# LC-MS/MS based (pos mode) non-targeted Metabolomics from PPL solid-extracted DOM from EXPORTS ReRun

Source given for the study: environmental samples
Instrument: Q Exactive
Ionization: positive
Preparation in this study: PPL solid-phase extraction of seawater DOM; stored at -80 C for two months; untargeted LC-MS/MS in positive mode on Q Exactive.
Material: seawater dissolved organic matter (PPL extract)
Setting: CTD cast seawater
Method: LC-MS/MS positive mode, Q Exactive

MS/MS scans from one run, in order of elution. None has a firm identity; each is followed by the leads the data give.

spec = Spectrum(id=1, precursor_charge="1+", rt_seconds=203, prec_mz=400.1967, peaks={57.071: (10, "C4H9+"), 74.097: 100, 218.961: 10, 236.149: 4, 245.080: 3, 275.128: 3, 303.121: 3, 304.264: 4, 321.095: 5, 321.133: (4, "C17H21O6+ (C2H9NO2 lost)"), 367.097: 3})
ID: Tentative composition C19H30NO8+. A better scan would help confirm this.

spec = Spectrum(id=2, precursor_charge="1+", rt_seconds=205, prec_mz=385.1492, peaks={57.071: (13, "C4H9+"), 74.097: 100, 75.101: 19, 119.086: (11, "C9H11+"), 147.081: (11, "C10H11O+"), 153.055: (11, "C8H9O3+"), 157.101: (15, "C12H13+"), 159.080: (11, "C11H11O+"), 161.096: (12, "C11H13O+"), 173.096: (13, "C12H13O+"), 175.075: (13, "C11H11O2+"), 185.096: (12, "C13H13O+"), 189.091: (13, "C12H13O2+"), 215.107: (12, "C14H15O2+"), 217.086: (13, "C13H13O3+"), 218.279: 32, 257.118: (11, "C16H17O3+"), 303.123: (13, "C17H19O5+ (CH6O4 lost)")})
ID: Ion C18H25O9+, likely [M+H]+ of C18H24O9; structure open. A better scan would help confirm this.

spec = Spectrum(id=3, precursor_charge="1+", rt_seconds=205, prec_mz=383.1339, peaks={74.097: 100, 138.091: 18, 159.080: (14, "C11H11O+"), 173.096: (14, "C12H13O+"), 203.107: (14, "C13H15O2+"), 213.091: (16, "C14H13O2+"), 215.107: (15, "C14H15O2+"), 217.086: (17, "C13H13O3+"), 218.232: 26, 227.106: 17, 231.101: 16, 241.085: 14, 259.097: (16, "C15H15O4+"), 273.112: (20, "C16H17O4+"), 287.092: (14, "C16H15O5+ (C2H8O4 lost)"), 291.123: (15, "C16H19O5+ (C2H4O4 lost)"), 301.106: 17, 319.118: (16, "C17H19O6+ (CH2O2 + H2O lost)")})
ID: Ion C18H23O9+, likely [M+H]+ of C18H22O9; structure open.

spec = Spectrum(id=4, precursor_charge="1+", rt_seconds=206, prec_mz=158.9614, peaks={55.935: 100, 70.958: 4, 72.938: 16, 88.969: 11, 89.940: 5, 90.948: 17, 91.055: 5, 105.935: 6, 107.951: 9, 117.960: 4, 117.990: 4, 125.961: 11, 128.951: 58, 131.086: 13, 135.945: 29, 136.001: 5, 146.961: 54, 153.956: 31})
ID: Likely inorganic or metal-containing ion.

spec = Spectrum(id=5, precursor_charge="1+", rt_seconds=208, prec_mz=370.1498, peaks={57.071: (11, "C4H9+"), 74.097: (100, "C4H12N+"), 171.117: 3, 189.090: 5, 218.003: 11, 260.093: 4, 261.111: 6, 278.104: (4, "C14H16NO5+ (C3H8O3 lost)"), 289.106: 4, 289.142: 3, 292.120: 3, 303.325: 3, 306.099: 5, 307.118: (6, "C16H19O6+ (CH5NO2 lost)"), 335.112: 7, 352.141: (5, "C17H22NO7+ (H2O lost)"), 353.121: 4, 370.145: 3})
ID: Tentative composition C17H24NO8+.

spec = Spectrum(id=6, precursor_charge="1+", rt_seconds=210, prec_mz=386.2175, peaks={57.071: (10, "C4H9+"), 74.097: 100, 217.789: 7, 217.815: 4, 287.127: 4, 305.101: 5, 305.138: 3, 315.123: 3, 323.111: 4, 333.134: 3, 351.146: 3})
ID: Tentative composition C19H32NO7+. A better scan would help confirm this.

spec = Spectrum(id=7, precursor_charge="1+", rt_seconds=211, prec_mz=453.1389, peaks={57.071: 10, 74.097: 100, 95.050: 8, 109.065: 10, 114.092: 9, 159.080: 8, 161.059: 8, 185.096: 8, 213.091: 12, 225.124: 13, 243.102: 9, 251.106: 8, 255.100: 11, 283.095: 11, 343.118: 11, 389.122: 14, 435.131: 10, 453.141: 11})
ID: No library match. No confident formula. Low-mass fragments fit 114.092 C6H12NO+, 109.065 C7H9O+, 95.050 C6H7O+, 74.097 C4H12N+.

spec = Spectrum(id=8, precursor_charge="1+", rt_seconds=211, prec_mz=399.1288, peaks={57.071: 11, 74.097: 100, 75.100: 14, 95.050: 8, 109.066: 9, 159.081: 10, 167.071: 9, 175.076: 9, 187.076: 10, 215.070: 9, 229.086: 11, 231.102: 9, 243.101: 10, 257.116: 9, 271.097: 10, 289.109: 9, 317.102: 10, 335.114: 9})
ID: Ion C18H23O10+, likely [M+H]+ of C18H22O10; structure open. Some main peaks are unassigned, so the spectrum may be mixed.

spec = Spectrum(id=9, precursor_charge="1+", rt_seconds=212, prec_mz=340.1392, peaks={57.071: (12, "C4H9+"), 74.097: (100, "C4H12N+"), 136.076: (7, "C8H10NO+"), 145.101: (7, "C11H13+"), 161.096: (7, "C11H13O+"), 234.114: (14, "C13H16NO3+"), 250.107: (7, "C13H16NO4+ (C3H6O3 lost)"), 259.095: 7, 262.108: (15, "C14H16NO4+ (C2H6O3 lost)"), 276.125: (11, "C15H18NO4+ (CH2O2 + H2O lost)"), 277.108: (7, "C15H17O5+ (CH5NO2 lost)"), 280.116: 10, 290.102: 9, 294.134: (8, "C15H20NO5+ (CH2O2 lost)"), 304.122: 12, 322.130: (26, "C16H20NO6+ (H2O lost)"), 322.166: 7, 340.141: (21, "precursor")})
ID: Ion C16H22NO7+, likely [M+H]+ of C16H21NO7; structure open.

spec = Spectrum(id=10, precursor_charge="1+", rt_seconds=213, prec_mz=503.3065, peaks={57.071: (4, "C4H9+"), 74.097: 30, 75.100: 4, 87.044: (9, "C4H7O2+"), 89.060: (100, "C4H9O2+ (piece *CCOCCO)"), 133.086: (32, "C6H13O3+ (piece *CCOCCOCCO)"), 177.112: 3, 218.183: 16, 303.329: 4})
ID: Likely undecaethylene glycol, OCCOCCOCCOCCOCCOCCOCCOCCOCCOCCOCCO (C22H46O12, [M+H]+). Class: Organooxygen compounds.
Structure candidates for C22H46O12 [M+H]+, most likely first: 83% undecaethylene glycol, OCCOCCOCCOCCOCCOCCOCCOCCOCCOCCOCCO; 17% not listed

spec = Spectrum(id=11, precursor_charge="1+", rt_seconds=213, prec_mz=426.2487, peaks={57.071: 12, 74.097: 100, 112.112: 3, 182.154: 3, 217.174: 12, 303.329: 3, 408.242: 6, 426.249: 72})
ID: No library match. Tentative formulas, best first: C22H36NO7+, score 0.19. Low-mass fragments fit 74.097 C4H12N+.

spec = Spectrum(id=12, precursor_charge="1+", rt_seconds=214, prec_mz=355.1388, peaks={57.071: (11, "C4H9+"), 74.097: 100, 119.086: (12, "C9H11+"), 159.080: (12, "C11H11O+"), 163.076: (11, "C10H11O2+"), 173.096: (14, "C12H13O+"), 175.075: (12, "C11H11O2+"), 177.091: (11, "C11H13O2+"), 189.090: 12, 203.107: (15, "C13H15O2+"), 217.086: (13, "C13H13O3+"), 217.123: (13, "C14H17O2+"), 231.102: (15, "C14H15O3+"), 245.117: (12, "C15H17O3+"), 277.108: (11, "C15H17O5+ (C2H6O3 lost)"), 291.123: (11, "C16H19O5+ (CH2O2 + H2O lost)"), 319.117: 12, 337.134: 12})
ID: Ion C17H23O8+, likely [M+H]+ of C17H22O8; structure open.

spec = Spectrum(id=13, precursor_charge="1+", rt_seconds=215, prec_mz=274.2012, peaks={57.071: (7, "C4H9+"), 74.097: (100, "C4H12N+"), 214.158: 3})
ID: Ion formula C14H28NO4+; adduct and structure open. A better scan would help confirm this.

spec = Spectrum(id=14, precursor_charge="1+", rt_seconds=215, prec_mz=293.1495, peaks={131.085: (13, "C10H11+"), 145.101: (18, "C11H13+"), 159.081: (17, "C11H11O+"), 159.117: (16, "C12H15+"), 161.096: (14, "C11H13O+"), 173.096: (23, "C12H13O+"), 175.112: (14, "C12H15O+"), 187.075: (14, "C12H11O2+"), 187.112: (16, "C13H15O+"), 201.091: (16, "C13H13O2+ (C2H8N2O2 lost)"), 202.122: (15, "C13H16NO+ (C2H5NO3 lost)"), 206.117: (16, "C12H16NO2+ (C3H5NO2 lost)"), 229.086: (18, "C14H13O3+ (CH8N2O lost)"), 247.137: 16, 248.129: (22, "C14H18NO3+ (CH3NO lost)"), 275.139: (22, "C15H19N2O3+ (H2O lost)"), 276.122: 49, 293.150: (100, "precursor")})
ID: Tentative composition C15H21N2O4+. A better scan would help confirm this.

spec = Spectrum(id=15, precursor_charge="1+", rt_seconds=218, prec_mz=324.2744, peaks={57.071: (12, "C4H9+"), 59.050: (14, "C3H7O+"), 69.034: 4, 74.097: 100, 117.091: 4, 145.101: 4, 173.097: 4, 188.108: 4, 204.104: 4, 232.100: 5, 234.115: 4, 260.093: 5, 260.129: 5, 278.103: 5, 278.139: 6, 292.117: 4, 306.098: 11, 306.131: 9})
ID: Tentative composition C16H38NO5+.

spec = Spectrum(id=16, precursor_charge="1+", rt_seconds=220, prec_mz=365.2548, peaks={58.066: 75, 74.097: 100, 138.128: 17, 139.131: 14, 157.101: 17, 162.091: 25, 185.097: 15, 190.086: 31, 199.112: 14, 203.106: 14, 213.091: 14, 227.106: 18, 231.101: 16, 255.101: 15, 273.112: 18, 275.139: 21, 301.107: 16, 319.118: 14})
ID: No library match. No confident formula. Low-mass fragments fit 157.101 C12H13+, 138.128 C9H16N+, 74.097 C4H12N+.

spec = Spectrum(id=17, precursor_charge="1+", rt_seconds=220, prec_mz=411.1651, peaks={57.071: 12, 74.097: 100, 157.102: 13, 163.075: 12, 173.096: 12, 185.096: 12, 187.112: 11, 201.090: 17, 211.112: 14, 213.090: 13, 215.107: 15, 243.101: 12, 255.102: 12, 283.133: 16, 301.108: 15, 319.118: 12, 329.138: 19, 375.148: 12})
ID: Ion C20H27O9+, likely [M+H]+ of C20H26O9; structure open.

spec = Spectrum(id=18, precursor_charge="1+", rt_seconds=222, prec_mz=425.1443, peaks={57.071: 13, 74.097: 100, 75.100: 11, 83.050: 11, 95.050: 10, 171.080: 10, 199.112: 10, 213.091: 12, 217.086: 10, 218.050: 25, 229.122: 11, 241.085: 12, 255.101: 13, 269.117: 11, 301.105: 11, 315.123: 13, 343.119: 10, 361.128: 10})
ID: Tentative composition C20H25O10+. A better scan would help confirm this.

spec = Spectrum(id=19, precursor_charge="1+", rt_seconds=225, prec_mz=547.3327, peaks={74.097: 25, 87.044: (10, "C4H7O2+"), 89.060: (100, "C4H9O2+ (piece *CCOCCO)"), 133.086: (30, "C6H13O3+ (piece *CCOCCOCCO)"), 154.014: 5, 185.044: 5, 219.038: 7, 219.064: 19, 443.482: 5})
ID: Likely dodecaethylene glycol, OCCOCCOCCOCCOCCOCCOCCOCCOCCOCCOCCOCCO (C24H50O13, [M+H]+). Class: Organooxygen compounds.
Structure candidates for C24H50O13 [M+H]+, most likely first: 80% dodecaethylene glycol, OCCOCCOCCOCCOCCOCCOCCOCCOCCOCCOCCOCCO; 20% not listed

spec = Spectrum(id=20, precursor_charge="1+", rt_seconds=225, prec_mz=430.1707, peaks={57.071: (11, "C4H9+"), 74.097: 100, 303.121: 3, 349.129: 4})
ID: Tentative composition C19H28NO10+.

spec = Spectrum(id=21, precursor_charge="1+", rt_seconds=227, prec_mz=383.1338, peaks={74.097: 100, 159.080: (16, "C11H11O+"), 161.096: (16, "C11H13O+"), 171.081: (14, "C12H11O+"), 173.096: (20, "C12H13O+"), 187.111: 15, 203.106: (16, "C13H15O2+"), 213.091: (16, "C14H13O2+"), 215.107: (15, "C14H15O2+"), 217.123: (14, "C14H17O2+"), 227.106: (22, "C15H15O2+"), 231.101: 14, 245.117: (15, "C15H17O3+"), 259.096: 19, 273.112: (18, "C16H17O4+"), 301.107: (14, "C17H17O5+ (CH6O4 lost)"), 305.101: 14, 319.118: (19, "C17H19O6+ (CH2O2 + H2O lost)")})
ID: Ion C18H23O9+, likely [M+H]+ of C18H22O9; structure open.

spec = Spectrum(id=22, precursor_charge="1+", rt_seconds=228, prec_mz=367.1389, peaks={74.097: 100, 145.101: (29, "C11H13+"), 157.101: (26, "C12H13+"), 159.080: (27, "C11H11O+"), 173.096: (27, "C12H13O+"), 187.112: (31, "C13H15O+"), 189.091: (26, "C12H13O2+"), 201.091: 25, 203.106: 25, 215.107: (36, "C14H15O2+"), 243.101: 27, 257.117: 32, 275.127: 25, 285.111: 32, 303.123: (33, "C17H19O5+ (CH2O2 + H2O lost)"), 331.118: (26, "C18H19O6+ (2 H2O lost)"), 349.132: 32, 367.138: (37, "precursor")})
ID: Ion formula C18H23O8+; adduct and structure open. This ion alone may not settle the call.

spec = Spectrum(id=23, precursor_charge="1+", rt_seconds=228, prec_mz=217.1072, peaks={55.055: (14, "C4H7+"), 83.050: (27, "C5H7O+"), 85.065: (4, "C5H9O+"), 87.045: (5, "C4H7O2+"), 89.060: (15, "C4H9O2+"), 101.060: (21, "C5H9O2+"), 111.044: (77, "C6H7O2+"), 113.060: (4, "C6H9O2+"), 127.075: (8, "C7H11O2+ (C3H6O3 lost)"), 129.055: (16, "C6H9O3+ (C4H8O2 lost)"), 143.086: 5, 155.070: (100, "C8H11O3+ (C2H6O2 lost)"), 157.101: 4, 171.081: 3, 171.117: 7, 173.081: (68, "C8H13O4+ (C2H4O lost)"), 199.096: 5, 217.106: (40, "precursor")})
ID: Tentatively Lactone G (AA-DEG), O=C1CCCCC(=O)OCCOCCO1 (C10H16O5, [M+H]+).
Structure candidates for C10H16O5 [M+H]+, most likely first: 52% Lactone G (AA-DEG), O=C1CCCCC(=O)OCCOCCO1; 48% not listed

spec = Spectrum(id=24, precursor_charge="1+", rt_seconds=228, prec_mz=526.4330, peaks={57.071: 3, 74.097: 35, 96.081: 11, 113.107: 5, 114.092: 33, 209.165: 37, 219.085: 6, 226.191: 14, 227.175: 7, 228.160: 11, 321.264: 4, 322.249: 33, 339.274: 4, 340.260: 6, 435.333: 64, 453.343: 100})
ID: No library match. No confident formula. Low-mass fragments fit 114.092 C6H12NO+, 113.107 C6H13N2+, 96.081 C6H10N+, 74.097 C4H12N+.

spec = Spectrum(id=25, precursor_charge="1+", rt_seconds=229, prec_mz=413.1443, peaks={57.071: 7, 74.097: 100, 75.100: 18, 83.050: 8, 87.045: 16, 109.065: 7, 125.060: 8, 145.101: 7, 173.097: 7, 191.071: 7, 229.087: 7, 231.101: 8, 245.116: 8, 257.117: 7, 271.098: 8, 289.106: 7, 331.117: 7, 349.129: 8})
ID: Ion formula C19H25O10+; adduct and structure open. A better scan would help confirm this. Some main peaks are unassigned, so the spectrum may be mixed.
